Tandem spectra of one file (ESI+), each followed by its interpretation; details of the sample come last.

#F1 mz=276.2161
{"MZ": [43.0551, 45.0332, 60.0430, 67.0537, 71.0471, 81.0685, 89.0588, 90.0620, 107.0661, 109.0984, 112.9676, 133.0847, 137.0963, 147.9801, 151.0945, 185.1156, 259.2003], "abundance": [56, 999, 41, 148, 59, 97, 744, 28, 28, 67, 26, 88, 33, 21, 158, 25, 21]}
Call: Candidate ion formulas, none certain: C14H30NO4+ (score 0.71, explains 63%). Assuming C14H30NO4+: assigned ions: 81.0685 C6H9+, 67.0537 C5H7+, 45.0332 C2H5O+, 43.0551 C3H7+.

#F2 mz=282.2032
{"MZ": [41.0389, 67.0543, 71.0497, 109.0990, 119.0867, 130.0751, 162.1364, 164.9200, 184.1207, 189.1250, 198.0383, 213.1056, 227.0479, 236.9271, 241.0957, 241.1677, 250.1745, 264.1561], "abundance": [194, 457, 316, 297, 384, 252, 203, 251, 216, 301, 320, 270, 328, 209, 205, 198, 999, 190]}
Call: Fragments with one fitting formula: 71.0497 C4H7O+, 67.0543 C5H7+, 41.0389 C3H5+.

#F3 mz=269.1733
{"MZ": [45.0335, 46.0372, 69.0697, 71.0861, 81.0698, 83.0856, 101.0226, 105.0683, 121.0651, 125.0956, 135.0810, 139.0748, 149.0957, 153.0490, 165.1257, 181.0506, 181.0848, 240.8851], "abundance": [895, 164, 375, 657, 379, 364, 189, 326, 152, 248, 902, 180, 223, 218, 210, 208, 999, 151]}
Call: Fragments with one fitting formula: 135.0810 C9H11O+, 83.0856 C6H11+, 81.0698 C6H9+, 71.0861 C5H11+, 69.0697 C5H9+, 45.0335 C2H5O+.

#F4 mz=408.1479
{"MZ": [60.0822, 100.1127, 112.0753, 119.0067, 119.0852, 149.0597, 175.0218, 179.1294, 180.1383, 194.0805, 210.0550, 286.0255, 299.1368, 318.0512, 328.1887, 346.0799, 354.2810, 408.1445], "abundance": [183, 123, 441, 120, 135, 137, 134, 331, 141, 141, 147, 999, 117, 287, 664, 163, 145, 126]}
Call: Fragments with one fitting formula: 119.0852 C9H11+, 100.1127 C6H14N+.

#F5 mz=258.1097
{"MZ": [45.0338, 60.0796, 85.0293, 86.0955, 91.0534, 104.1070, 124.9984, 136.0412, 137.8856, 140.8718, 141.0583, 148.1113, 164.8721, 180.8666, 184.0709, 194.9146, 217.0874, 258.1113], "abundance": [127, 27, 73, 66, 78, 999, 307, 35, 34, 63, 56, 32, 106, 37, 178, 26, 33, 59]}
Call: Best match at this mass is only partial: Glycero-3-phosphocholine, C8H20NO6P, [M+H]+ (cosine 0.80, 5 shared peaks). Candidate ion formulas, none certain: C8H21NO6P+ (score 0.33, explains 54%). Fragments with one fitting formula: 104.1070 C5H14NO+, 86.0955 C5H12N+, 85.0293 C4H5O2+, 45.0338 C2H5O+.

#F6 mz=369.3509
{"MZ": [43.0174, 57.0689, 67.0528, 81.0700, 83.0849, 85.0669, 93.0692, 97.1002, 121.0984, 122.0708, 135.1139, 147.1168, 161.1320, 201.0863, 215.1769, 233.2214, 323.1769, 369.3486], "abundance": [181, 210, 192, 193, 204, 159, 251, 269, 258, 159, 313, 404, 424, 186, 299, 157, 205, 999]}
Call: The ion is C27H45+.

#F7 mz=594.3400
{"MZ": [84.0448, 94.0741, 100.1111, 104.1070, 184.0723, 254.0558, 258.1046, 432.1622, 436.2078, 470.6588, 492.0543, 537.8054, 540.3072, 558.3127, 558.3517, 576.3313, 576.5791, 594.3376], "abundance": [69, 83, 69, 999, 781, 107, 103, 73, 162, 73, 109, 79, 210, 228, 68, 424, 76, 463], "ann": ["C4H6NO+", "", "C6H14N+", "C5H14NO+", "C5H15NO4P+", "C11H13NO4P+", "", "", "C19H35NO8P+", "", "", "", "C28H47NO7P+ (3 H2O lost)", "", "", "C28H51NO9P+ (H2O lost)", "", "precursor"]}
Call: Ion formula probably C28H53NO10P+. Confidence 0.86.

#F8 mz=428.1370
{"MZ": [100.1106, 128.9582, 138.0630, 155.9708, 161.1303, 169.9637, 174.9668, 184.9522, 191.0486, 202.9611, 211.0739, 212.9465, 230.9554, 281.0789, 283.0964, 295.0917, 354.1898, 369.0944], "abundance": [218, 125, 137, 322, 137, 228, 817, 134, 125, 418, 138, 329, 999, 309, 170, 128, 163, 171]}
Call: Fragments with one fitting formula: 100.1106 C6H14N+.

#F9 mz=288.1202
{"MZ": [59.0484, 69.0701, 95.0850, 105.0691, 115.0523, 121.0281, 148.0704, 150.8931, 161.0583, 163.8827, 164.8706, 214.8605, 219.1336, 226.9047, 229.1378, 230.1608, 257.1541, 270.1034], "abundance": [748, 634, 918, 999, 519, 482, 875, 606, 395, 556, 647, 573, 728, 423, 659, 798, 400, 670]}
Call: Fragments with one fitting formula: 95.0850 C7H11+, 69.0701 C5H9+, 59.0484 C3H7O+.

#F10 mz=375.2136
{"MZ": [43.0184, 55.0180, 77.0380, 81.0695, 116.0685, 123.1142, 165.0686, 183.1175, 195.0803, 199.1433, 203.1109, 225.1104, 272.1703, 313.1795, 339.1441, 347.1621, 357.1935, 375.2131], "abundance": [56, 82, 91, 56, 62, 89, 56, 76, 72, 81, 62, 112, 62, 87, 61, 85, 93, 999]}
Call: Ion formula probably C20H32NaO5+.

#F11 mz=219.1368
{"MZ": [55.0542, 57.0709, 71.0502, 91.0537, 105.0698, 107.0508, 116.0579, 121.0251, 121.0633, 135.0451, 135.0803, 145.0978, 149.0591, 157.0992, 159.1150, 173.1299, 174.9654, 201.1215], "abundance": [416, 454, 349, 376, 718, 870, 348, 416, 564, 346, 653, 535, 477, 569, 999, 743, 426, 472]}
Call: The ion is C14H19O2+.

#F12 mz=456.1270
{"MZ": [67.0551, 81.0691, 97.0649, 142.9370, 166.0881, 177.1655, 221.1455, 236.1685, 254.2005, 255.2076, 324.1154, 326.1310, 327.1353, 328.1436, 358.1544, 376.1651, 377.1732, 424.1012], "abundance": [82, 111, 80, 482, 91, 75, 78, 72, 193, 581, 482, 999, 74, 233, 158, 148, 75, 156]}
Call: Mass differences fit CH4O to 424.1012. Fragments with one fitting formula: 67.0551 C5H7+.

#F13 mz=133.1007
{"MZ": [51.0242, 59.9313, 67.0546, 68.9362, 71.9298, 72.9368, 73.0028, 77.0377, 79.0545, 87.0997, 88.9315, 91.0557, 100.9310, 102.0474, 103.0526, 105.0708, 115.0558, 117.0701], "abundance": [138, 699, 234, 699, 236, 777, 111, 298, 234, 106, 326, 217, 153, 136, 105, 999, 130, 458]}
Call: The ion is C10H13+. Some main peaks are unassigned, so the spectrum may be mixed.

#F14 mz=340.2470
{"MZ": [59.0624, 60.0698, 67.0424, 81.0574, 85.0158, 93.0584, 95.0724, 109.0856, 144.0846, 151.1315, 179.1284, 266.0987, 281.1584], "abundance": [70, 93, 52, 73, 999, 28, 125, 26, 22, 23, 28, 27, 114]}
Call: Candidate ion formulas, none certain: C19H34NO4+ (score 0.54, explains 59%).

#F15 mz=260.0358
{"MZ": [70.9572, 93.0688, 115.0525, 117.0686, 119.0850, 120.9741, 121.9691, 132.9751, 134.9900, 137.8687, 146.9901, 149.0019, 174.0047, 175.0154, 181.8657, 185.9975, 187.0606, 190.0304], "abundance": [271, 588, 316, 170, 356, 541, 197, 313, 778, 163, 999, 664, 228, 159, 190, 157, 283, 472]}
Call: Unknown.

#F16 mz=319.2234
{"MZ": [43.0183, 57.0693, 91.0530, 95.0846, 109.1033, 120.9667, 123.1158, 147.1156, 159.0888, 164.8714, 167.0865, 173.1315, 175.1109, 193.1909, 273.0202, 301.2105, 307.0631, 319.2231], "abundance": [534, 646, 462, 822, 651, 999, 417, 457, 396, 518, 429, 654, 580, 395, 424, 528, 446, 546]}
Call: Fragments with one fitting formula: 57.0693 C4H9+, 43.0183 C2H3O+.

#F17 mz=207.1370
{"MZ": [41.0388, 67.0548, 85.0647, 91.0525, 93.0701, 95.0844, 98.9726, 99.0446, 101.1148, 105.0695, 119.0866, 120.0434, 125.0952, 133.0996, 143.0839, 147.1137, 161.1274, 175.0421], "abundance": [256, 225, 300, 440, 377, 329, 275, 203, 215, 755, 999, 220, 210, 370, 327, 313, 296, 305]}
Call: Likely formula C13H18O2 ([M+H]+, ion C13H19O2+).

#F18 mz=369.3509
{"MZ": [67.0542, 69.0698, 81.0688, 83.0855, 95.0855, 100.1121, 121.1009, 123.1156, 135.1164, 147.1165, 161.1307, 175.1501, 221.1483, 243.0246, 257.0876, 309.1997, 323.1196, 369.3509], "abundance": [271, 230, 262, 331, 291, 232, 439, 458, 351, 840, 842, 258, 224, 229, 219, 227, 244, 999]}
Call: The ion is C27H45+.

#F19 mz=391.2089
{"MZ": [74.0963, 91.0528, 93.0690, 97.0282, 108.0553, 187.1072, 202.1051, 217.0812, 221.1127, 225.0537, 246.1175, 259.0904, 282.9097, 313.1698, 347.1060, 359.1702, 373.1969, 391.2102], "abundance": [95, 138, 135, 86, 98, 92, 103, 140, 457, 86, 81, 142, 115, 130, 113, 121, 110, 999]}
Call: Ion formula probably C20H32NaO6+.

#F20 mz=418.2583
{"MZ": [74.0595, 74.0961, 117.0912, 119.0489, 135.0802, 161.0948, 173.0942, 186.1472, 191.1047, 197.0784, 209.1144, 251.1620, 305.1113, 329.1489, 353.8125, 376.2098, 400.2255, 418.2565], "abundance": [307, 82, 71, 374, 893, 114, 104, 84, 101, 104, 268, 185, 71, 107, 144, 999, 70, 816], "ann": ["C3H8NO+", "C4H12N+", "C6H13O2+", "C8H7O+", "C9H11O+", "C11H13O+", "", "C10H20NO2+", "", "", "", "C15H23O3+", "", "", "", "C21H30NO5+ (C3H6 lost)", "", "precursor"]}
Call: Ion formula probably C24H36NO5+. Confidence 0.56.

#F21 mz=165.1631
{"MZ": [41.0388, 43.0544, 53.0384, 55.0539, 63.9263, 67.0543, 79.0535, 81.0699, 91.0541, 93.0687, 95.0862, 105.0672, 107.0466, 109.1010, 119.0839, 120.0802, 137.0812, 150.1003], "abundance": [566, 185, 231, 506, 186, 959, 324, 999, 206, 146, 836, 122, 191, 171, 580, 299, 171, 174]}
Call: Candidate ion formulas, none certain: C12H21+ (score 0.64, explains 60%). Assuming C12H21+: fragments: 109.1010 C8H13+, 95.0862 C7H11+, 93.0687 C7H9+, 81.0699 C6H9+, 79.0535 C6H7+, 67.0543 C5H7+, 55.0539 C4H7+, 53.0384 C4H5+, 43.0544 C3H7+, 41.0388 C3H5+. Mass differences fit C4H8 to 109.1010.

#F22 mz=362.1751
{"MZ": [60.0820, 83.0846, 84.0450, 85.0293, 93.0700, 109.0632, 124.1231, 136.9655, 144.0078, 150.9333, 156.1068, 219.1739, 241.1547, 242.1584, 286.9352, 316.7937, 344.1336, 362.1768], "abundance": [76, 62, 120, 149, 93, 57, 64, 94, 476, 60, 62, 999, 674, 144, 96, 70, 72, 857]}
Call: Fragments with one fitting formula: 93.0700 C7H9+, 85.0293 C4H5O2+, 84.0450 C4H6NO+, 83.0846 C6H11+.

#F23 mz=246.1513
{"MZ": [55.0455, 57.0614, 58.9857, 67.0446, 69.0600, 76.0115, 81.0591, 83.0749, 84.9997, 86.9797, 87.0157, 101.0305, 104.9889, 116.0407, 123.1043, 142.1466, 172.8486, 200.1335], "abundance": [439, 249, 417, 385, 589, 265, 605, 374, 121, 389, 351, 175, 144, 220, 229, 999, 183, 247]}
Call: The ion is C12H24NO2S+. A better scan would help confirm this. Some main peaks are unassigned, so the spectrum may be mixed.

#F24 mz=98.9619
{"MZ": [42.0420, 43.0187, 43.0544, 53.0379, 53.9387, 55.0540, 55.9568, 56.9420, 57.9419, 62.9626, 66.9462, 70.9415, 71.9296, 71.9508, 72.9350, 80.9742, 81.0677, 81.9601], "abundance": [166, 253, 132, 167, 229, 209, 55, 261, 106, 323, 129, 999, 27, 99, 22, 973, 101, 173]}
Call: Likely inorganic or metal-containing ion. Confidence 0.80.

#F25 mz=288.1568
{"MZ": [84.0796, 86.0965, 115.0541, 120.0327, 132.0589, 137.0581, 139.1091, 146.9371, 151.0747, 152.1055, 163.0756, 165.8702, 170.0931, 172.8599, 201.0869, 203.0698, 204.0704, 288.1570], "abundance": [77, 122, 100, 83, 69, 398, 71, 67, 69, 77, 93, 155, 86, 118, 66, 999, 93, 404], "ann": ["C5H10N+", "C5H12N+", "C9H7+", "", "", "", "", "", "C9H11O2+", "C9H14NO+", "C10H11O2+", "", "", "", "", "C12H11O3+ (C5H11N lost)", "", "precursor"]}
Call: Ion formula probably C17H22NO3+. Confidence 0.54.
Candidates for C17H21NO3 [M+H]+, with the chance of each: 13% Feruperin, COc1cc(C=CC=CC(=O)N2CCCCC2)ccc1O; 87% other

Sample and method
Sample origin: Homo sapiens
Acquired on: 6545 Q-TOF LC/MS
Dataset: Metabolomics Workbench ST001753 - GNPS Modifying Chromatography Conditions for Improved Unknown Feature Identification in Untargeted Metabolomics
